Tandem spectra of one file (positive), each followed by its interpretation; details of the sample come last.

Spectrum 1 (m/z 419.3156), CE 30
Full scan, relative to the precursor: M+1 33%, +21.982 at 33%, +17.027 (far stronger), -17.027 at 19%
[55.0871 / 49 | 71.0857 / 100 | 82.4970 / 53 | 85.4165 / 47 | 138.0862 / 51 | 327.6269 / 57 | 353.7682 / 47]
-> Best ion formula, uncertain: C26H43O4+. A better scan would help confirm this. Some main peaks are unassigned, so the spectrum may be mixed. Observed at 25.3 min.

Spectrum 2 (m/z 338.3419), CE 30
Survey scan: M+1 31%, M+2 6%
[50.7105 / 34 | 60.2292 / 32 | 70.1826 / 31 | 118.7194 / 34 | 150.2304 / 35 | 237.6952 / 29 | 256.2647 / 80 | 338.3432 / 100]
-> Best ion formula, uncertain: C22H44NO+. A better scan would help confirm this. Observed at 25.3 min.

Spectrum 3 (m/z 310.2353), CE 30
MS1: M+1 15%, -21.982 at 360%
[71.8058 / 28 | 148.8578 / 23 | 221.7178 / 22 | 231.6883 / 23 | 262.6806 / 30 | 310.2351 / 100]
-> Composition C16H33NNaO3+; not identified further. This ion alone may not settle the call. Some main peaks are unassigned, so the spectrum may be mixed. Observed at 25.3 min.

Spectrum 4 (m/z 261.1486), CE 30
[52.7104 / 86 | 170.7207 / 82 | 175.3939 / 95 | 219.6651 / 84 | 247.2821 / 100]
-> Composition C16H21O3+; not identified further. This ion alone may not settle the call. Some main peaks are unassigned, so the spectrum may be mixed. The spectrum may be mixed. Observed at 25.3 min.

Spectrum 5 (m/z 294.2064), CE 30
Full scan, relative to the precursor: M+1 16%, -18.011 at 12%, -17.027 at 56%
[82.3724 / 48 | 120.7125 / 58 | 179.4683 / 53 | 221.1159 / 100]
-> Composition C17H28NO3+; not identified further. A better scan would help confirm this. Some main peaks are unassigned, so the spectrum may be mixed. Observed at 25.3 min.

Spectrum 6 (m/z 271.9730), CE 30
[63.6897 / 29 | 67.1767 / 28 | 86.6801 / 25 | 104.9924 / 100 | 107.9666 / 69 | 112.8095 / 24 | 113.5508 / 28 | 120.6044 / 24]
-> Probably not a sample metabolite as such: salt cluster ion, C4H6NO7Na4+. Estimated probability 0.97. Observed at 25.3 min.

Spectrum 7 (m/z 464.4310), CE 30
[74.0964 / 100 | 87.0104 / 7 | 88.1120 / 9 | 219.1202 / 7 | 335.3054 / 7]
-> Low-mass fragments fit 88.1120 C5H14N+, 74.0964 C4H12N+. The spectrum may be mixed. Observed at 25.3 min.

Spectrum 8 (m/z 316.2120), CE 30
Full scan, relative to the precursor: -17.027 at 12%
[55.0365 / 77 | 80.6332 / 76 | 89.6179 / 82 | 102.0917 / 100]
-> Best ion formula, uncertain: C16H30NO5+. A better scan would help confirm this. Some main peaks are unassigned, so the spectrum may be mixed. Observed at 25.3 min.

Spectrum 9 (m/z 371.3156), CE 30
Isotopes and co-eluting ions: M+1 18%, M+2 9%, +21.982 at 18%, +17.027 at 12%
[65.0696 / 31 | 124.9609 / 30 | 129.0549 / 100 "C6H9O3+" | 228.8702 / 30]
-> Best ion formula, uncertain: C22H43O4+. Estimated probability 0.54. Observed at 25.3 min.

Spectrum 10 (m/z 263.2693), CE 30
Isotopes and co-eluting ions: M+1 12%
[58.7846 / 4 | 76.8704 / 5 | 118.1223 / 4 | 132.1380 / 100 "C7H18NO+ loss of C7H17NO" | 146.1539 / 18 "C8H20NO+ loss of C6H15NO"]
-> Best ion formula, uncertain: C14H35N2O2+. A better scan would help confirm this. Estimated probability 0.73. Observed at 25.3 min.

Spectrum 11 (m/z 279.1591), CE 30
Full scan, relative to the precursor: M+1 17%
[57.0698 / 4 "C4H9+" | 149.0232 / 100 "C8H5O3+ loss of C8H18O" | 167.0336 / 3 | 191.0702 / 2 | 209.0806 / 2]
-> [M+H]+ of C16H22O4; best candidate, uncertain: MEHP, CCCCC(CC)COC(=O)c1ccccc1C(=O)O. Class: Benzene and substituted derivatives. Estimated probability 0.66. Observed at 25.3 min.
Chance of each structure for C16H22O4 [M+H]+: MEHP, CCCCC(CC)COC(=O)c1ccccc1C(=O)O: 66% | Octyl hydrogen phthalate, CCCCCCCCOC(=O)c1ccccc1C(=O)O: 4% | something else: 30%

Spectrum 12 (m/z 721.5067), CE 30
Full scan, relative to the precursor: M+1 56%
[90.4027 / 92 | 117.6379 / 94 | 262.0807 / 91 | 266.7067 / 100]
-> Best ion formula, uncertain: C36H74NaO12+. This ion alone may not settle the call. Some main peaks are unassigned, so the spectrum may be mixed. Observed at 25.3 min.

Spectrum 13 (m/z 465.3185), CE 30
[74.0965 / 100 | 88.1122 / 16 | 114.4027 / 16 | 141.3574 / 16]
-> Composition C25H46NaO6+; not identified further. This ion alone may not settle the call. Some main peaks are unassigned, so the spectrum may be mixed. The spectrum may be mixed. Observed at 25.3 min.

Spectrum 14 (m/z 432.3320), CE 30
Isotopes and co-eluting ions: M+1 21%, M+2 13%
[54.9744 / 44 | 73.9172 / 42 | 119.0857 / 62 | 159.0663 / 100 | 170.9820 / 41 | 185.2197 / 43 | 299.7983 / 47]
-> Composition C23H46NO6+; not identified further. A better scan would help confirm this. Some main peaks are unassigned, so the spectrum may be mixed. Observed at 25.3 min.

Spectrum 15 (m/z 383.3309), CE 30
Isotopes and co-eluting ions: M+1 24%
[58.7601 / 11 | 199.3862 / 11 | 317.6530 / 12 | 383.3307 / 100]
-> Best ion formula, uncertain: C27H43O+. A better scan would help confirm this. Observed at 25.3 min.

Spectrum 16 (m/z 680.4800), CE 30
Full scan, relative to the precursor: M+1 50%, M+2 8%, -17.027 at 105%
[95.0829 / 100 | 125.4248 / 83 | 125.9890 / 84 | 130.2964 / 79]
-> Composition C42H67NO4P+; not identified further. This ion alone may not settle the call. Some main peaks are unassigned, so the spectrum may be mixed. Observed at 25.3 min.

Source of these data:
Organism: Caenorhabditis elegans
MS platform: Thermo Orbitrap ID-X Tribrid
Method: positive mode lipidomics, C18
Genotype: osm-8(dr170) mutant
Material: whole worms (day 1 adults)
Medium: NGM plates with OP50, 51 mM NaCl
Time: day 1 adult
This injection: sample source: C.Elegans tissue
Dataset: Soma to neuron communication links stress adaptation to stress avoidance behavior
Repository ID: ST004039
